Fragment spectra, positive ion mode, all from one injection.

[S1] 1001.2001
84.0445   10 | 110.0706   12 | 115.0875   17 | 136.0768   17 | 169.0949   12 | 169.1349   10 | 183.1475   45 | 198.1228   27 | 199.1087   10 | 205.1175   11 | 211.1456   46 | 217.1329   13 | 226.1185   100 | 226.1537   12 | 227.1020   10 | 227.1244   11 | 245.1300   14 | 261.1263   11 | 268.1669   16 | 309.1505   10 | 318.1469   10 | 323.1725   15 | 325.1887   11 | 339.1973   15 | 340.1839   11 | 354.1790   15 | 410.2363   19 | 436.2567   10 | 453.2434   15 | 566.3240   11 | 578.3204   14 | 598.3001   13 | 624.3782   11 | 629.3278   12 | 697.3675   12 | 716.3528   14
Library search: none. Formula: undetermined. Fragments with one fitting formula: 136.0768 C8H10NO+, 115.0875 C5H11N2O+, 110.0706 C5H8N3+, 84.0445 C4H6NO+. Possible markers: 136.0768 (tyrosine immonium). Eluted at 5.1 min.

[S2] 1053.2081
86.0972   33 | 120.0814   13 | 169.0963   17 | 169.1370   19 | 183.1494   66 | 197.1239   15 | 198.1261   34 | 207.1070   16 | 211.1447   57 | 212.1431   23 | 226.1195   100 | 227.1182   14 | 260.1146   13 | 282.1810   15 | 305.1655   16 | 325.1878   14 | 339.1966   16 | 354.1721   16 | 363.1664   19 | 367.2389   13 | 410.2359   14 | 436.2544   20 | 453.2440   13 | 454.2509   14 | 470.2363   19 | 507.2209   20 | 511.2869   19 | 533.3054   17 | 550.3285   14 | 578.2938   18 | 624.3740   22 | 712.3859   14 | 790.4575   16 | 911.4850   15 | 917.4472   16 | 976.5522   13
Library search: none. Formula: undetermined. Fragments with one fitting formula: 120.0814 C8H10N+, 86.0972 C5H12N+. Possible markers: 86.0972 (leucine or isoleucine immonium). Eluted at 5.4 min.

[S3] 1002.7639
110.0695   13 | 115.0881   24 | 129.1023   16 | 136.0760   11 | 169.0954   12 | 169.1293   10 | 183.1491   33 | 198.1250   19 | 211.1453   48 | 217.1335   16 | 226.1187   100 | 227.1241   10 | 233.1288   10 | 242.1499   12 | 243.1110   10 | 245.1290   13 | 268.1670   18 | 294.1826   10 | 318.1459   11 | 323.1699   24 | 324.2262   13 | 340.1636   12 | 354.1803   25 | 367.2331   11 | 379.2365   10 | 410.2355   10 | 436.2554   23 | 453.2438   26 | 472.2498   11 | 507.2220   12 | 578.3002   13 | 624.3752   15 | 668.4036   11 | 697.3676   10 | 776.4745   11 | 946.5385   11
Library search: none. Formula: undetermined. Fragments with one fitting formula: 136.0760 C8H10NO+. Eluted at 5.1 min.

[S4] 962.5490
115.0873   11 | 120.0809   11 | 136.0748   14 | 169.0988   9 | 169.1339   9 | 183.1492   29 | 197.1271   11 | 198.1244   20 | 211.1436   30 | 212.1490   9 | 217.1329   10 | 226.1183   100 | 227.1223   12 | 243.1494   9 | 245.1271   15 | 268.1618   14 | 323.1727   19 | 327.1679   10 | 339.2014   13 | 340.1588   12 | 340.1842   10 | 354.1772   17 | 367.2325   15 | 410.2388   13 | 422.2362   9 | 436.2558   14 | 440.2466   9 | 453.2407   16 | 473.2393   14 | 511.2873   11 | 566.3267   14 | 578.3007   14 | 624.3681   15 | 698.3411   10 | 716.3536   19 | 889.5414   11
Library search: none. Formula: undetermined. Fragments with one fitting formula: 120.0809 C8H10N+, 115.0873 C5H11N2O+. Eluted at 5.1 min.

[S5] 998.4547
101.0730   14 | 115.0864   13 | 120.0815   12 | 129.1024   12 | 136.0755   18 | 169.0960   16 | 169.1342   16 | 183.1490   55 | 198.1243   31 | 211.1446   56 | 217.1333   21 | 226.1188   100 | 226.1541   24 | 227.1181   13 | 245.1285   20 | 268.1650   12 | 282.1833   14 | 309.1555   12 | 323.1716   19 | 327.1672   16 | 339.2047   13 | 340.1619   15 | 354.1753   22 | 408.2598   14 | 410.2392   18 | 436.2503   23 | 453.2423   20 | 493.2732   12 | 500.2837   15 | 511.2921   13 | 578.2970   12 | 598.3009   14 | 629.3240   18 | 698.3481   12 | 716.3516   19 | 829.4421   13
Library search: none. Formula: undetermined. Fragments with one fitting formula: 169.1342 C9H17N2O+, 120.0815 C8H10N+, 115.0864 C5H11N2O+. Eluted at 5.0 min.

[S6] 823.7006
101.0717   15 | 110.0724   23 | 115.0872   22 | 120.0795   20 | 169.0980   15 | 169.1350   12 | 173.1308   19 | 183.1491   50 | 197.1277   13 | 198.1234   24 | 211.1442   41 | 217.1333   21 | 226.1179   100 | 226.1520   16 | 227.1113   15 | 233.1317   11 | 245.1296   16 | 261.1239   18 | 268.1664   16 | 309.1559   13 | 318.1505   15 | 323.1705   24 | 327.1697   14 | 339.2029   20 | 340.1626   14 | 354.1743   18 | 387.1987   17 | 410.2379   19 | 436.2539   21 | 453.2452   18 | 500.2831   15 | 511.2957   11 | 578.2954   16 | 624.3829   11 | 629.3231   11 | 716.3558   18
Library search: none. Formula: undetermined. Fragments with one fitting formula: 115.0872 C5H11N2O+, 101.0717 C4H9N2O+. Eluted at 5.0 min.

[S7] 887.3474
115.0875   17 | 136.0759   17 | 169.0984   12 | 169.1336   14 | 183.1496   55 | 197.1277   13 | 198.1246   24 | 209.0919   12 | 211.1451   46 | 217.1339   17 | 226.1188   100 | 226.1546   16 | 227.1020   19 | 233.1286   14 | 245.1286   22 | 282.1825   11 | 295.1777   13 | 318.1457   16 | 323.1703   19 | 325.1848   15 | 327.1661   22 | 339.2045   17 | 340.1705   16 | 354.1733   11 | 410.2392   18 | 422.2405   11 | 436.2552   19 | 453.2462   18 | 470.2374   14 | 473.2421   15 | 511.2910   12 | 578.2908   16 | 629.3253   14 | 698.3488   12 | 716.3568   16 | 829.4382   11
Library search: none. Formula: undetermined. Fragments with one fitting formula: 136.0759 C8H10NO+, 115.0875 C5H11N2O+. Possible markers: 136.0759 (tyrosine immonium). Eluted at 5.1 min.

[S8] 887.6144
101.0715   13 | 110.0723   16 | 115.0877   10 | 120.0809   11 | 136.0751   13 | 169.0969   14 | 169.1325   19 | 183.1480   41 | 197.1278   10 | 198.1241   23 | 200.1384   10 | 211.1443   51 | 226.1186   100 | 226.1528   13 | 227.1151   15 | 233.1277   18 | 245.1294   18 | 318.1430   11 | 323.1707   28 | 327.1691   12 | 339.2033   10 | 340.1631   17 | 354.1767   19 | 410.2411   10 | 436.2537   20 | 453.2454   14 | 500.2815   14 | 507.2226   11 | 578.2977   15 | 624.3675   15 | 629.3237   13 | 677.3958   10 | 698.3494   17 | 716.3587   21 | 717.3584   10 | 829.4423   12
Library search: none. Formula: undetermined. Fragments with one fitting formula: 120.0809 C8H10N+, 115.0877 C5H11N2O+, 101.0715 C4H9N2O+. Eluted at 5.0 min.

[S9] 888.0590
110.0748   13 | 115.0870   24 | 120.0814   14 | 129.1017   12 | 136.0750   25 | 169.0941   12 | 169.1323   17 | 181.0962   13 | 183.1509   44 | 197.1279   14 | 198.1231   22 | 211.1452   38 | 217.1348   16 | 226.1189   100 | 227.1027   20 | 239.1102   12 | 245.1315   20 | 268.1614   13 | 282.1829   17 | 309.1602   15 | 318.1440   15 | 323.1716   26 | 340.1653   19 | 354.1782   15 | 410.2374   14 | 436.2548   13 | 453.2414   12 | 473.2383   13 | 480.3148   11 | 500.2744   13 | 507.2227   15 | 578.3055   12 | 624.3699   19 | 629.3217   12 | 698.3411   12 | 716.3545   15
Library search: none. Formula: undetermined. Fragments with one fitting formula: 120.0814 C8H10N+, 115.0870 C5H11N2O+. Eluted at 5.1 min.

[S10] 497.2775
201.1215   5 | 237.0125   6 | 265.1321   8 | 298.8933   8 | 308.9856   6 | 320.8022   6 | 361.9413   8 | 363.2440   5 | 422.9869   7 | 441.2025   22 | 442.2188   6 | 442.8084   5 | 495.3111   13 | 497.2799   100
Ion formula probably C28H43NaO4P+. Another ion of the same compound would help confirm this. Eluted at 8.3 min.

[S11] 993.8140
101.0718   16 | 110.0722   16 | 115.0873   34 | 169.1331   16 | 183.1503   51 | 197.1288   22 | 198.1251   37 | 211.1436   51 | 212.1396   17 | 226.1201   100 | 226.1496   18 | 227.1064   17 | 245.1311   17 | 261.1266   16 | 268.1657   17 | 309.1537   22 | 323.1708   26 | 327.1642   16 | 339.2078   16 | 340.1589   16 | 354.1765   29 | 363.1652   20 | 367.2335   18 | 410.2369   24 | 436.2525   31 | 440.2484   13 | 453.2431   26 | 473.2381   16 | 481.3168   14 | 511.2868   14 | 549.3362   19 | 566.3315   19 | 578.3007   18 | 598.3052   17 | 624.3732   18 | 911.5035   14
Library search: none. Formula: undetermined. Fragments with one fitting formula: 115.0873 C5H11N2O+, 101.0718 C4H9N2O+. Eluted at 5.3 min.

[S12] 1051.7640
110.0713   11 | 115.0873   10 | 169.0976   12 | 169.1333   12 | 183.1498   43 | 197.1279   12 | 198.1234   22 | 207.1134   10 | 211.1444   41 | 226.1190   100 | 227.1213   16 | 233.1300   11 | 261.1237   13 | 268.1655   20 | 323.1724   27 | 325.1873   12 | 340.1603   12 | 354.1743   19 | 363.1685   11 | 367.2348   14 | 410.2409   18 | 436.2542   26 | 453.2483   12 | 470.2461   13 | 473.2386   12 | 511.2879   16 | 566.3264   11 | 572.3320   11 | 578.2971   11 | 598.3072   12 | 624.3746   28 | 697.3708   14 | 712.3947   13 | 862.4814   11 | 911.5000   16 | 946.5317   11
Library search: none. Formula: undetermined. Fragments with one fitting formula: 169.0976 C8H13N2O2+, 115.0873 C5H11N2O+, 110.0713 C5H8N3+. Eluted at 5.2 min.

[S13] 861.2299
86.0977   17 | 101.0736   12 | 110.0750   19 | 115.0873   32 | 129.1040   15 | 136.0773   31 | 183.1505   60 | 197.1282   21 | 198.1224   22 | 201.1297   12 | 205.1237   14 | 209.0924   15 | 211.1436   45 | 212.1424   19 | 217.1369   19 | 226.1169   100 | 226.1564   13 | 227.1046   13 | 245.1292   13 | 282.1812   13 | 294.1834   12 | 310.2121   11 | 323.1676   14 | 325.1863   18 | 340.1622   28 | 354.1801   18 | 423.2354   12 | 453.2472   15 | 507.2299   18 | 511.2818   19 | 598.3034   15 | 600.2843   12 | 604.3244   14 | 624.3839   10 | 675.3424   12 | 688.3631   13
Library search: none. Formula: undetermined. Fragments with one fitting formula: 115.0873 C5H11N2O+. Eluted at 5.1 min.

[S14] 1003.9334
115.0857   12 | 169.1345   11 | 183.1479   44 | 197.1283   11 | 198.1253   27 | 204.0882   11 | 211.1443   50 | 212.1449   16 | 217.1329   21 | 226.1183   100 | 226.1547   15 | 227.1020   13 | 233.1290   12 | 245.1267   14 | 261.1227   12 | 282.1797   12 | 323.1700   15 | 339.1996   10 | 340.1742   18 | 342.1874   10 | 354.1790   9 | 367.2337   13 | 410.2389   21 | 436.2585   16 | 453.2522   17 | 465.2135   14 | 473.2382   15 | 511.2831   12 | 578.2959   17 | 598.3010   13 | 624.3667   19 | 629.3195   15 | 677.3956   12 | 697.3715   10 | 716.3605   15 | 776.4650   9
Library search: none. Formula: undetermined. Fragments with one fitting formula: 169.1345 C9H17N2O+. Eluted at 5.0 min.

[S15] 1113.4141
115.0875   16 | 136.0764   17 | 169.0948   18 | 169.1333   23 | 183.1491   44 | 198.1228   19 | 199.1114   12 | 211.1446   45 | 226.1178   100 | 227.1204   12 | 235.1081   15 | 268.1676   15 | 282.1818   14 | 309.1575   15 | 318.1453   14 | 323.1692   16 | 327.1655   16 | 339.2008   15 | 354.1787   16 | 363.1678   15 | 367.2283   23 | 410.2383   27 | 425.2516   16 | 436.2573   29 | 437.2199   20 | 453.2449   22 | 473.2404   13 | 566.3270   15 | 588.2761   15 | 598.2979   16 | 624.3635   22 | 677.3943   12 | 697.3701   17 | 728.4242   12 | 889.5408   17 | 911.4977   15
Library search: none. Formula: undetermined. Fragments with one fitting formula: 136.0764 C8H10NO+, 115.0875 C5H11N2O+. Possible markers: 136.0764 (tyrosine immonium). Eluted at 5.4 min.

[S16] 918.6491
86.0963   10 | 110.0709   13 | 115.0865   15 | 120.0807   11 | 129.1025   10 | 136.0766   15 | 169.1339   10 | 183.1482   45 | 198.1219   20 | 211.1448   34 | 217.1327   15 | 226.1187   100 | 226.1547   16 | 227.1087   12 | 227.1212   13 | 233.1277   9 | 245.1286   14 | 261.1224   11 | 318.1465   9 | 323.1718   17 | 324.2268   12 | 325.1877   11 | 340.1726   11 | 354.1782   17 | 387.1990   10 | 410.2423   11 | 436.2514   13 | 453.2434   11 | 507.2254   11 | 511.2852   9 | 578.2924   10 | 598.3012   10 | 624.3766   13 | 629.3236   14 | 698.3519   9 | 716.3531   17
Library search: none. Formula: undetermined. Fragments with one fitting formula: 136.0766 C8H10NO+, 129.1025 C6H13N2O+, 120.0807 C8H10N+, 115.0865 C5H11N2O+, 110.0709 C5H8N3+, 86.0963 C5H12N+. Eluted at 5.0 min.

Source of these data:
Organism or sample type: Homo sapiens
Acquired on: maXis
This injection: clinical group: healthy; method: positive ESI, C18 RP-UPLC, maXis Impact, 5 uL injection; material: breast milk; extract: methanol-water (4:1)
Keywords: breast milk, GNPS, SEED CMI
Accession: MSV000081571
